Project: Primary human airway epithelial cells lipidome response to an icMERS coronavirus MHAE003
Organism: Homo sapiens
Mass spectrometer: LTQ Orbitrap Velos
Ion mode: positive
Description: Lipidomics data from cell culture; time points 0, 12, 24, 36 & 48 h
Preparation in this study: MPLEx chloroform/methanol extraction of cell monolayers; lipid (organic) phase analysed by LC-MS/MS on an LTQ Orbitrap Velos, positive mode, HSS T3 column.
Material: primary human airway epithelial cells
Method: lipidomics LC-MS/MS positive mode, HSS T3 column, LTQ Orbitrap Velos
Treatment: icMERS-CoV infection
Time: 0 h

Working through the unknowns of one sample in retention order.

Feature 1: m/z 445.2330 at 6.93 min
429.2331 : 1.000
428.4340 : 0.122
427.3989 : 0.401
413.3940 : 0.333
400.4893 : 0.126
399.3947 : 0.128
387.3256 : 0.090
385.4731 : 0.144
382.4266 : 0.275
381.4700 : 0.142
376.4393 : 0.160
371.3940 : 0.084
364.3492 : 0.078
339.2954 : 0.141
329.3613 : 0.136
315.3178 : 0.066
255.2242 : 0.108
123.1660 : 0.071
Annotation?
Tentative composition C24H33N2O6+. This ion alone may not settle the call. Much of the strong signal is not assigned to this ion.

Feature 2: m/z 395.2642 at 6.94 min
350.2070 : 0.650 = C18H28N3O4+ (loss of C2H7N)
332.1967 : 0.305 = C18H26N3O3+ (loss of C2H9NO)
319.1838 : 0.052
309.1998 : 0.049
308.1966 : 1.000 = C16H26N3O3+ (loss of C4H9NO)
292.1965 : 0.032
266.1496 : 0.462 = C13H20N3O3+ (loss of C7H15NO)
Best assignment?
Tentative composition C20H35N4O4+.

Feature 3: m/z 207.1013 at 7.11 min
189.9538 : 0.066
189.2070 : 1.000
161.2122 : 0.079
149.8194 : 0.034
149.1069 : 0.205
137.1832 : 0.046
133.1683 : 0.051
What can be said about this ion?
Ion formula C12H15O3+; adduct and structure open. A better scan would help confirm this. Much of the strong signal is not assigned to this ion.

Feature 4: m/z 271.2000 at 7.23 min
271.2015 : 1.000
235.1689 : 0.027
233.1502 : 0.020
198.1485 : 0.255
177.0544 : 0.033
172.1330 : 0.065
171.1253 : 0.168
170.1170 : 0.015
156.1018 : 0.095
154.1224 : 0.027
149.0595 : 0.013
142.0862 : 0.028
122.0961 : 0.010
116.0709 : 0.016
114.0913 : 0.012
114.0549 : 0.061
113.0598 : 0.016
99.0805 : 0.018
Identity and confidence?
Formula candidates: C14H27N2O3+ (87% of fragment height). Low-mass fragments fit 156.1018 C8H14NO2+, 142.0862 C7H12NO2+, 114.0549 C5H8NO2+, 113.0598 C6H9O2+, 99.0805 C6H11O+.

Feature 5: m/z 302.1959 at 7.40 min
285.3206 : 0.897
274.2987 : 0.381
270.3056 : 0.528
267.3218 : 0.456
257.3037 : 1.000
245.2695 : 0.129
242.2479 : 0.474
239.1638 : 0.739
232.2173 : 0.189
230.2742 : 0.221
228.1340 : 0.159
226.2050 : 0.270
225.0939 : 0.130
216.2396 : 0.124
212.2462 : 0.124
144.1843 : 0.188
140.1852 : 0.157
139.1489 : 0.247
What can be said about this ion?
Tentative composition C15H28NO5+.

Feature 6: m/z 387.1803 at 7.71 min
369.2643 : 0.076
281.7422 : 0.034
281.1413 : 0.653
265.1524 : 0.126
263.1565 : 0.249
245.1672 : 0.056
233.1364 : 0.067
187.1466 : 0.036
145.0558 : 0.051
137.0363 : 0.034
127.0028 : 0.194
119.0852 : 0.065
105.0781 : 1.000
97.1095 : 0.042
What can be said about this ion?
Low-mass fragments fit 127.0028 C5H3O4+, 119.0852 C9H11+.

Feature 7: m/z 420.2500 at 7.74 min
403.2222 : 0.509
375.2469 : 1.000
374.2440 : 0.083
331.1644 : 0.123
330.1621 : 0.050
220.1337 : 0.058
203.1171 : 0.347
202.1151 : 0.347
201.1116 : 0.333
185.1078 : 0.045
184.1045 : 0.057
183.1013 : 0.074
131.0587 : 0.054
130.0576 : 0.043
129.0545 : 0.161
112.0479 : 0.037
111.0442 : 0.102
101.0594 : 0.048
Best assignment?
Low-mass fragments fit 129.0545 C6H9O3+, 111.0442 C6H7O2+.

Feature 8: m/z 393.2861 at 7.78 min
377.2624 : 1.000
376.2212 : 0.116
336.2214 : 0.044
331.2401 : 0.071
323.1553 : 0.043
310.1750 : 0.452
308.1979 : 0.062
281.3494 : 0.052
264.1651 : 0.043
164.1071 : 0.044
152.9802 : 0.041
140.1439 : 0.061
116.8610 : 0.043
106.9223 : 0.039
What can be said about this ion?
Tentative composition C21H37N4O3+. A better scan would help confirm this. Much of the strong signal is not assigned to this ion.

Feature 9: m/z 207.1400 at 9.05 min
207.1378 : 1.000 = precursor
189.1637 : 0.011
189.1273 : 0.025 = C13H17O+ (loss of H2O)
189.0910 : 0.012
179.1065 : 0.015 = C11H15O2+ (loss of C2H4)
165.0909 : 0.025 = C10H13O2+ (loss of C3H6)
163.1116 : 0.024 = C11H15O+ (loss of C2H4O)
161.1324 : 0.008 = C12H17+ (loss of CH2O2)
161.0960 : 0.028 = C11H13O+ (loss of C2H6O)
151.1115 : 0.009 = C10H15O+ (loss of C3H4O)
151.0753 : 0.053 = C9H11O2+ (loss of C4H8)
149.0960 : 0.050 = C10H13O+ (loss of C3H6O)
147.0805 : 0.009 = C10H11O+ (loss of C3H8O)
135.0804 : 0.028 = C9H11O+ (loss of C4H8O)
125.0709 : 0.012
123.0805 : 0.017 = C8H11O+ (loss of C5H8O)
121.0648 : 0.009 = C8H9O+ (loss of C5H10O)
107.0492 : 0.008 = C7H7O+ (loss of C6H12O)
What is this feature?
Ion C13H19O2+, likely [M+H]+ of C13H18O2; structure open.

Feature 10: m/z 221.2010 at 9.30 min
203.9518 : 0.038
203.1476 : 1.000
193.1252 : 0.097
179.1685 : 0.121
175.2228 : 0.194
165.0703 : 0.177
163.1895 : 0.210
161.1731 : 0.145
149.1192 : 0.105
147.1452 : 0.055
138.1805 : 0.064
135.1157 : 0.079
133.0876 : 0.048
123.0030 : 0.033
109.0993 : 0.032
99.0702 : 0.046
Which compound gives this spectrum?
Tentative composition C14H25N2+. This ion alone may not settle the call. Much of the strong signal is not assigned to this ion.

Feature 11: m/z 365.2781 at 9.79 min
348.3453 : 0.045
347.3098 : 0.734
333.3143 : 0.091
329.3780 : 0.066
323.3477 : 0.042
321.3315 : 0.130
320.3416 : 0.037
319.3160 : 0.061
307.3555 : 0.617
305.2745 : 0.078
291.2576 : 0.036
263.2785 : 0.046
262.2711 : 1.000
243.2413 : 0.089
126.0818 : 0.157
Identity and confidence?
Ion formula C19H38N2NaO3+; adduct and structure open. A better scan would help confirm this.

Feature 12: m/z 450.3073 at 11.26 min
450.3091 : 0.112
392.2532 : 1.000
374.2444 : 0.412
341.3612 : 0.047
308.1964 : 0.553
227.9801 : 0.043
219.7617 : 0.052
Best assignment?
Unknown.

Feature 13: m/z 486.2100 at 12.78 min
469.1852 : 1.000 = C26H29O8+ (loss of NH3)
402.2101 : 0.032
383.1124 : 0.633 = C21H19O7+ (loss of C5H13NO)
374.3018 : 0.147
347.2910 : 0.079
303.1577 : 0.059 = C18H23O4+ (loss of C8H9NO4)
235.0961 : 0.218 = C13H15O4+
217.0854 : 0.097 = C13H13O3+
177.1122 : 0.035
149.0231 : 0.119 = C8H5O3+
140.1433 : 0.269
133.0855 : 0.059 = C6H13O3+
What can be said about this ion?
Tentative composition C26H32NO8+.

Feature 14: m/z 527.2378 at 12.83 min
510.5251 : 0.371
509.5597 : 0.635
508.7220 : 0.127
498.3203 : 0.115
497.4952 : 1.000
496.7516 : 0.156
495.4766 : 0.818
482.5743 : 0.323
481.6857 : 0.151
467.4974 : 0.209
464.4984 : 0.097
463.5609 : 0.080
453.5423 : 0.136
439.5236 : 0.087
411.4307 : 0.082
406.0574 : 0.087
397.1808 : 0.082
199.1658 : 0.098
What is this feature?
Tentative composition C28H35N2O8+. This ion alone may not settle the call. Much of the strong signal is not assigned to this ion.

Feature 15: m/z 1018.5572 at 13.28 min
401.2168 : 0.246 = C20H33O8+
383.2064 : 0.065 = C20H31O7+
329.1594 : 0.139 = C16H25O7+
311.1486 : 0.074 = C16H23O6+
255.1587 : 0.217 = C14H23O4+
221.0804 : 0.035
201.1118 : 1.000 = C10H17O4+
183.1013 : 0.458 = C10H15O3+
147.0651 : 0.084 = C6H11O4+
129.0546 : 0.423 = C6H9O3+
111.0441 : 0.429 = C6H7O2+
101.0598 : 0.127 = C5H9O2+
Which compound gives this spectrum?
Ion C50H84NO20+, likely [M+NH4]+ of C50H80O20; structure open.
Candidates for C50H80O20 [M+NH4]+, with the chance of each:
O=C1CCCCC(=O)OCCCCOC(=O)CCCCC(=O)OCCCCOC(=O)CCCCC(=O)OCCCCOC(=O)CCCCC(=O)OCCCCOC(=O)CCCCC(=O)OCCCCO1, p=0.25
none of these, p=0.75

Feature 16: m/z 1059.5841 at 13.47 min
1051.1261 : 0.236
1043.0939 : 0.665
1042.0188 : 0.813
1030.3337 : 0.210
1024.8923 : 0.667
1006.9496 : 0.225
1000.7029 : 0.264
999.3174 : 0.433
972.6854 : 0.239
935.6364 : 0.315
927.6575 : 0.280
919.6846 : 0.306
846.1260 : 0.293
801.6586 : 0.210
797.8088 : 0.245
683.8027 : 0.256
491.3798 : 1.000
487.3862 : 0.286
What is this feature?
Tentative composition C52H87N2O20+. This ion alone may not settle the call. Much of the strong signal is not assigned to this ion.

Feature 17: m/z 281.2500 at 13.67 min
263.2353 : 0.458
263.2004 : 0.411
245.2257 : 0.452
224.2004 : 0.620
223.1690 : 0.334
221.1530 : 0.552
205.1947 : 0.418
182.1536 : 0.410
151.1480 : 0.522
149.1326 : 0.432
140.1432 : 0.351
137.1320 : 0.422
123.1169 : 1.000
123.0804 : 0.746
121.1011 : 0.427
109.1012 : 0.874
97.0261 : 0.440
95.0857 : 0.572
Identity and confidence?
Not annotated.

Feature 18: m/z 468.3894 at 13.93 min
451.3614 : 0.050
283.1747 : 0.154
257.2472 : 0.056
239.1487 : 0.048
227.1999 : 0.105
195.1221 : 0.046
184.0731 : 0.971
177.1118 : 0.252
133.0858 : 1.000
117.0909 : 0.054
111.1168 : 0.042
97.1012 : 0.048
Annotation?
Formula candidates: C28H51N3NaO+ (76% of fragment height). Low-mass fragments fit 133.0858 C6H13O3+, 117.0909 C6H13O2+.

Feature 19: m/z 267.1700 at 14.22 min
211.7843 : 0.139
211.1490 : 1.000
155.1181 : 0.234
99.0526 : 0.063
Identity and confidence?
Tentative composition C14H23N2O3+. Much of the strong signal is not assigned to this ion.

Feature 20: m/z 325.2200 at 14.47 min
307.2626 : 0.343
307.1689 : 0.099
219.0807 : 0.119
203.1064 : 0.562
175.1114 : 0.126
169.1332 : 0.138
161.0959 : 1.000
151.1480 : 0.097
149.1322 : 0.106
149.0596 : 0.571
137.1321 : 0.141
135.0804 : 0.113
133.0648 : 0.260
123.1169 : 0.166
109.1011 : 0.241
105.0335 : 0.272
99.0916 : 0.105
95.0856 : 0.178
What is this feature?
Low-mass fragments fit 151.1480 C11H19+, 149.1322 C11H17+, 137.1321 C10H17+, 135.0804 C9H11O+, 123.1169 C9H15+, 109.1011 C8H13+, 99.0916 C5H11N2+, 95.0856 C7H11+.

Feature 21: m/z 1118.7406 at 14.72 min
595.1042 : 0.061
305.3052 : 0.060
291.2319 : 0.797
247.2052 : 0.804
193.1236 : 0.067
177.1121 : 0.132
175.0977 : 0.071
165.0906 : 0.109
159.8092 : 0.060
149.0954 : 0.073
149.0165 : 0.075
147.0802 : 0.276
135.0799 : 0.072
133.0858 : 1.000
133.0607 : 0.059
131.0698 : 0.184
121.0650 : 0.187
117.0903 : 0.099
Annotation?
Low-mass fragments fit 133.0858 C6H13O3+, 121.0650 C8H9O+.

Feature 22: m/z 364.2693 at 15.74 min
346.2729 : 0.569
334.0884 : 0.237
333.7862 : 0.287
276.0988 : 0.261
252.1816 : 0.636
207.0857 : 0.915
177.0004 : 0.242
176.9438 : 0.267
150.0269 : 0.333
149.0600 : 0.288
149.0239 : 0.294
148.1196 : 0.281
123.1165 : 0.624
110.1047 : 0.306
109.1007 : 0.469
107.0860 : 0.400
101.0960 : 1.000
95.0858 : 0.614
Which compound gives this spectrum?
Formula candidates: C18H38NO6+ (58% of fragment height). Top candidate: [M+NH4]+ of C18H34O6. Assuming C18H38NO6+: fragments: 252.1816 C11H26NO5+, 207.0857 C8H15O6+, 149.0600 C9H9O2+, 123.1165 C9H15+, 109.1007 C8H13+, 107.0860 C8H11+, 101.0960 C6H13O+, 95.0858 C7H11+.

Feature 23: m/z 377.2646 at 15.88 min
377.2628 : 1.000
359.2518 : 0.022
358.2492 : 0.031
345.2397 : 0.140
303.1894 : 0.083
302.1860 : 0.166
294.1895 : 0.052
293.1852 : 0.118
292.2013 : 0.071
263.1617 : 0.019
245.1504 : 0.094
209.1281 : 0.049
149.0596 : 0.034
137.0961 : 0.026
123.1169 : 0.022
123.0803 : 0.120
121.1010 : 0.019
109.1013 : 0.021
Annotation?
Precursor loses CH4O to 345.2397. Low-mass fragments fit 137.0961 C9H13O+, 123.1169 C9H15+, 123.0803 C8H11O+, 121.1010 C9H13+, 109.1013 C8H13+.

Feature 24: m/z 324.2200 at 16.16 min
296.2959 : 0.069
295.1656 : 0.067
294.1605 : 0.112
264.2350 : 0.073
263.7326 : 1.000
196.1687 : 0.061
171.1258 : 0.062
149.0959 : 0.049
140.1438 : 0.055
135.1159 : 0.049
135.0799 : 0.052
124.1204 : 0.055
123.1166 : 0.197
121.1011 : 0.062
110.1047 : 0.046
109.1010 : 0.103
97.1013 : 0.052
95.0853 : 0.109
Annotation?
Low-mass fragments fit 140.1438 C9H18N+, 123.1166 C9H15+, 121.1011 C9H13+, 109.1010 C8H13+, 97.1013 C7H13+, 95.0853 C7H11+.

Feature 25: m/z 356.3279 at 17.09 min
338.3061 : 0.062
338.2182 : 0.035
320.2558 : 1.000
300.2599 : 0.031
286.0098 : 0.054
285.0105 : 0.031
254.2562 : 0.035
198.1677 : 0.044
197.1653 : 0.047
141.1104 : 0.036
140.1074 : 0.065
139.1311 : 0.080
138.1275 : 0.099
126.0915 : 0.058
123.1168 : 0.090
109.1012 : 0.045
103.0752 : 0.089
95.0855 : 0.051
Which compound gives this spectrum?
Low-mass fragments fit 140.1074 C8H14NO+, 138.1275 C9H16N+, 126.0915 C7H12NO+, 123.1168 C9H15+, 103.0752 C5H11O2+, 95.0855 C7H11+.
